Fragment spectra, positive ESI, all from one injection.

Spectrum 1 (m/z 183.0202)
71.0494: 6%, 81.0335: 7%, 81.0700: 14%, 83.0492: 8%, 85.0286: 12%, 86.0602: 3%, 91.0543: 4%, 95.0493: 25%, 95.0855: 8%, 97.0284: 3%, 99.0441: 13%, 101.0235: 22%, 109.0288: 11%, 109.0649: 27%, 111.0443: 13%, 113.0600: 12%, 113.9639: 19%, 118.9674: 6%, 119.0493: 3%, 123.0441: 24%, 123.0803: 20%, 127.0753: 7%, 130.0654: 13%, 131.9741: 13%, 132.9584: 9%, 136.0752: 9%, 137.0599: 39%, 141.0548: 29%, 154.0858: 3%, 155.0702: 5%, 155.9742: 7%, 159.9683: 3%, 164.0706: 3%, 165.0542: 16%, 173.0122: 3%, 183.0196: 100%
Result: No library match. No confident formula. Small ions: 109.0288 C6H5O2+, 95.0493 C6H7O+, 83.0492 C5H7O+. RT = 472 s

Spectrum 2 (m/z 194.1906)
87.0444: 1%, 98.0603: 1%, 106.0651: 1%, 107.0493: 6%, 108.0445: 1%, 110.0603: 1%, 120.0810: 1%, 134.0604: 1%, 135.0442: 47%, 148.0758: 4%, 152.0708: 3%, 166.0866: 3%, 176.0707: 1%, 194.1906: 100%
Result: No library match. No confident formula. RT = 482 s

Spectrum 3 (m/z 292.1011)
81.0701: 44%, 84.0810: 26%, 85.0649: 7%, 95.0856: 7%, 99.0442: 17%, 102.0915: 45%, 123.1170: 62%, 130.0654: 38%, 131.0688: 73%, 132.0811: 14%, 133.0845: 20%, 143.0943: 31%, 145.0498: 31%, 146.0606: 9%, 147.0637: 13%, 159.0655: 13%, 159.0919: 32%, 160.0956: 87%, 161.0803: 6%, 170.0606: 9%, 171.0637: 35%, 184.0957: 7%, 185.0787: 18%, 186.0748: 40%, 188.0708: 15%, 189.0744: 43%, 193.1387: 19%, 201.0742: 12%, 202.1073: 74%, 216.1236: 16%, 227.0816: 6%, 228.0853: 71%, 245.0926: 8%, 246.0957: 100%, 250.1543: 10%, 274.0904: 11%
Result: The ion is C14H15N2O5+. What was isolated is the M+1 isotope of that ion. RT = 469 s

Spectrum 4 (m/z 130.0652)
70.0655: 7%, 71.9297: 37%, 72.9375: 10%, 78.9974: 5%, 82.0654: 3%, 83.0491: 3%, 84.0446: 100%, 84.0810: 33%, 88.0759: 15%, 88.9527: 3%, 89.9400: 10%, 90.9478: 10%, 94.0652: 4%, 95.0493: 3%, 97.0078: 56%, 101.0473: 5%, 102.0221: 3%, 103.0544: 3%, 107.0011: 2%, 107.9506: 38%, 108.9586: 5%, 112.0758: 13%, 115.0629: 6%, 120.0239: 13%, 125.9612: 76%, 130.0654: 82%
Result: Best ion formula, uncertain: C9H8N+. May be an in-source fragment. Much of the strong signal is not assigned to this ion. RT = 292 s

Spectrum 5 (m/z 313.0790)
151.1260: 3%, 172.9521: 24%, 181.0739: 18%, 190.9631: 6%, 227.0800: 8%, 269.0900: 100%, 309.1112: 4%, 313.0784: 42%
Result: Peaks explained: 269.0900 C13H14N2NaO3+, 227.0800 C11H12N2NaO2+, 181.0739 C10H10N2Na+. Likely Malonyltryptophan, O=C(O)CC(=O)NC(Cc1c[nH]c2ccccc12)C(=O)O or a close isomer (C14H14N2O5, [M+Na]+). Class: Carboxylic acids and derivatives. (p = 0.77). RT = 270 s.
Ranked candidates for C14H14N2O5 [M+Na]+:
  Malonyltryptophan, O=C(O)CC(=O)NC(Cc1c[nH]c2ccccc12)C(=O)O, p=0.30
  other, p=0.70

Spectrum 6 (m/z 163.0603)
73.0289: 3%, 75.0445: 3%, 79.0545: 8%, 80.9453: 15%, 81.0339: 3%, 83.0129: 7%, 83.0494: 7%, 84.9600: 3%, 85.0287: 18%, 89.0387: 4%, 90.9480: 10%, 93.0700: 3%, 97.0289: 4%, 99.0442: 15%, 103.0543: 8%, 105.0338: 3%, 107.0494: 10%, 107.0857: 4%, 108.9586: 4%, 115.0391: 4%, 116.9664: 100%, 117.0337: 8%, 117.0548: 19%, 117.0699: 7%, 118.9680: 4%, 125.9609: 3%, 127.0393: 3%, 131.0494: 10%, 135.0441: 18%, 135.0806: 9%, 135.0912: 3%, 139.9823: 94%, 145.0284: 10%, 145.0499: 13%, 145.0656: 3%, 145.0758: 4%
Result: Best ion formula, uncertain: C6H11O5+. Much of the strong signal is not assigned to this ion. RT = 340 s

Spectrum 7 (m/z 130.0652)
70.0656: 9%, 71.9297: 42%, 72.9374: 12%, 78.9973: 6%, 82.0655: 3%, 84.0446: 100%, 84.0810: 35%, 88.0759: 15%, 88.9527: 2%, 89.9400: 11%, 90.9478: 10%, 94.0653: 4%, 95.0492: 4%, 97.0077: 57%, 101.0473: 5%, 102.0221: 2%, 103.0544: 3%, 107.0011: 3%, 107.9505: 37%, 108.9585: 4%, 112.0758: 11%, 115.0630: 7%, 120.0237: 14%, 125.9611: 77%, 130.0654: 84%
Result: Best ion formula, uncertain: C9H8N+. May be an in-source fragment. Much of the strong signal is not assigned to this ion. RT = 328 s

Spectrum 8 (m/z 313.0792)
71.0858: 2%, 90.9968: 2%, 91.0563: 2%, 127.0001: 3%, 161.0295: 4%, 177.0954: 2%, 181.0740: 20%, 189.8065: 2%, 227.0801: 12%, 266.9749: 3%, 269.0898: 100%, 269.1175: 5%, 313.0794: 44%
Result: Likely Malonyltryptophan, O=C(O)CC(=O)NC(Cc1c[nH]c2ccccc12)C(=O)O or a close isomer (C14H14N2O5, [M+Na]+). Class: Carboxylic acids and derivatives. (p = 0.79). RT = 104 s.
Ranked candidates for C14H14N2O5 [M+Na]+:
  Malonyltryptophan, O=C(O)CC(=O)NC(Cc1c[nH]c2ccccc12)C(=O)O, p=0.31
  other, p=0.69

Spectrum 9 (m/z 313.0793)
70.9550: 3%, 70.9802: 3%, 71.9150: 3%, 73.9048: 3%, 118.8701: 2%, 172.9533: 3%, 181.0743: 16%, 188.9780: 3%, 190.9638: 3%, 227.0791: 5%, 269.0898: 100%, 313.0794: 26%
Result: Likely Malonyltryptophan, O=C(O)CC(=O)NC(Cc1c[nH]c2ccccc12)C(=O)O or a close isomer (C14H14N2O5, [M+Na]+). Class: Carboxylic acids and derivatives. (p = 0.78). RT = 222 s.
Ranked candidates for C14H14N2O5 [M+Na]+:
  Malonyltryptophan, O=C(O)CC(=O)NC(Cc1c[nH]c2ccccc12)C(=O)O, p=0.30
  other, p=0.70

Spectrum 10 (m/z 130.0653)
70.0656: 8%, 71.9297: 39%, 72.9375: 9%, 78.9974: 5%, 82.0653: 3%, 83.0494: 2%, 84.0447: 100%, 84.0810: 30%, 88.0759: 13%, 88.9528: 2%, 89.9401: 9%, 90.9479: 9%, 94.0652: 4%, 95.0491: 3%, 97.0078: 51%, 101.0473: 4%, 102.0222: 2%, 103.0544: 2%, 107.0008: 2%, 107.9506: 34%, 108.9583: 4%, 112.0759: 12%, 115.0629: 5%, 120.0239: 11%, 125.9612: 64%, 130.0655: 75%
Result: Best ion formula, uncertain: C9H8N+. The call may need more than this one scan. Much of the strong signal is not assigned to this ion. RT = 196 s

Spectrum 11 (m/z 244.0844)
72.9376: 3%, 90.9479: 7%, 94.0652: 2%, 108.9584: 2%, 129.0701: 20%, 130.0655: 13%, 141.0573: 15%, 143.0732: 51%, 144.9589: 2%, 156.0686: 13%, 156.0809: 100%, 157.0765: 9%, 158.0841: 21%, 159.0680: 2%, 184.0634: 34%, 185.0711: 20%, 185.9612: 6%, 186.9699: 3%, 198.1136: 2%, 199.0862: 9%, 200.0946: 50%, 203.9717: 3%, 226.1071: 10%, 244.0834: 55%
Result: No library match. No confident formula. Losses from the precursor: CO2 to 200.0946, C2H4O2 to 184.0634, C3H2O3 to 158.0841. RT = 254 s

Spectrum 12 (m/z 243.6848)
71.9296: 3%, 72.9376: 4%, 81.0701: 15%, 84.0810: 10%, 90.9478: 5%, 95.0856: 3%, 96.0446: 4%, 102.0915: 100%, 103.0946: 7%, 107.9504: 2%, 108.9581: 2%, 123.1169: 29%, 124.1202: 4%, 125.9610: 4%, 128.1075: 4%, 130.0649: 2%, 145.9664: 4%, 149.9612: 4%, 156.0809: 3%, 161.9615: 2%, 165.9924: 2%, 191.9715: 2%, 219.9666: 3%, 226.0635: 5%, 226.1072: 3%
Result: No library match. No confident formula. RT = 449 s

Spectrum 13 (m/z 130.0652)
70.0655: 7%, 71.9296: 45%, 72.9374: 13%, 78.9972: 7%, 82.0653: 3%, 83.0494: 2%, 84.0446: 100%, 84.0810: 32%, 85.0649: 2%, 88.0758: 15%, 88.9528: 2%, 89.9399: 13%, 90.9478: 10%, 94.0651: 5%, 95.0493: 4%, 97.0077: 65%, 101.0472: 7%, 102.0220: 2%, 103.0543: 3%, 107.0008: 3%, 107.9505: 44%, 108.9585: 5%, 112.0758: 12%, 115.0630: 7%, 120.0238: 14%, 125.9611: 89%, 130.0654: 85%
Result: Best ion formula, uncertain: C9H8N+. May be an in-source fragment. Much of the strong signal is not assigned to this ion. RT = 368 s

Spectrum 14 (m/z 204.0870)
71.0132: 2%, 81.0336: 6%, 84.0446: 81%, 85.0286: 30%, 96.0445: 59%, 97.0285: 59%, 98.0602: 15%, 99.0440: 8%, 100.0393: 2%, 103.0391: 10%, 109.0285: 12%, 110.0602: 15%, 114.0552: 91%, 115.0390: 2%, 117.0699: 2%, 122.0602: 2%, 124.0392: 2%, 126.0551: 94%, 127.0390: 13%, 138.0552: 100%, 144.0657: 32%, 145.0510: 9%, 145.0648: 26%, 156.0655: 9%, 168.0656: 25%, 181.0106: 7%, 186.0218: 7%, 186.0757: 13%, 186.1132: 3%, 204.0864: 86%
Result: Likely N-acetylglucosamine, CC(=O)NC1C(O)OC(CO)C(O)C1O or a close isomer (C8H15NO6, [M+H-H2O]+). Class: Organooxygen compounds. (p = 0.74). RT = 454 s.
Ranked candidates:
  N-acetylglucosamine, CC(=O)NC1C(O)OC(CO)C(O)C1O as [M+H-H2O]+, p=0.37
  N-Acetyl-D-Mannosamine, CC(=O)NC(C=O)C(O)C(O)C(O)CO as [M+H-H2O]+, p=0.08
  CC1=NC2C(O1)OC(CO)C(O)C2O as [M+H]+, p=0.05
  CC(=O)NC1C(O)C(O)OC(CO)C1O as [M+H-H2O]+, p=0.03
  other, p=0.47

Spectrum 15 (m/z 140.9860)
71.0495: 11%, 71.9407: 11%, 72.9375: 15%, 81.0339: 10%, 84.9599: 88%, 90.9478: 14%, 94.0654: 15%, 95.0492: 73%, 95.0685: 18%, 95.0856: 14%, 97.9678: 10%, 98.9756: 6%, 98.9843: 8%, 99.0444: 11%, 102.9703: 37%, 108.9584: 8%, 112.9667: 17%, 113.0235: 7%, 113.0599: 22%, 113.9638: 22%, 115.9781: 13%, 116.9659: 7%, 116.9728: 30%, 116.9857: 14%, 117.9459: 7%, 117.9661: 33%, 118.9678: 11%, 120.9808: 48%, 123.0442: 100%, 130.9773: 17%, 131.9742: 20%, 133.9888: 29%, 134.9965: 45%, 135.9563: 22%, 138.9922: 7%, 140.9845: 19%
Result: Likely inorganic or metal-containing ion. (p = 0.80). RT = 139 s

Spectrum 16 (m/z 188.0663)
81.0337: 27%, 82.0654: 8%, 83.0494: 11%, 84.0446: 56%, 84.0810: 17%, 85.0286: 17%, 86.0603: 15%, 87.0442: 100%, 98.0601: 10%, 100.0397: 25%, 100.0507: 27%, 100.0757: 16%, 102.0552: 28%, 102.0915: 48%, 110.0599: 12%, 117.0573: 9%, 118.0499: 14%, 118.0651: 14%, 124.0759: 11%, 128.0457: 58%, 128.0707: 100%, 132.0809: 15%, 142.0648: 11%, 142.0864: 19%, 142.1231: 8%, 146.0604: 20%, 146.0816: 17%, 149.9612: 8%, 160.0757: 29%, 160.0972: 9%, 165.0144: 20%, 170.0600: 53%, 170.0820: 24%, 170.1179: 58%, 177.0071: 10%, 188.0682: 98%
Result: The ion is C6H10N3O4+. RT = 103 s

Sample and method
Organism listed for the study: Solanum lycopersicum
MS platform: Q Exactive
Preparation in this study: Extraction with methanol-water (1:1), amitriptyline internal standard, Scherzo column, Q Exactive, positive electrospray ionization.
Sample: extract: methanol-water (1:1); material: soil; method: Scherzo column, positive ESI, Q Exactive
Study: Tomato Endophyte Positive Mode
Keywords: Tomato, Endophyte
MassIVE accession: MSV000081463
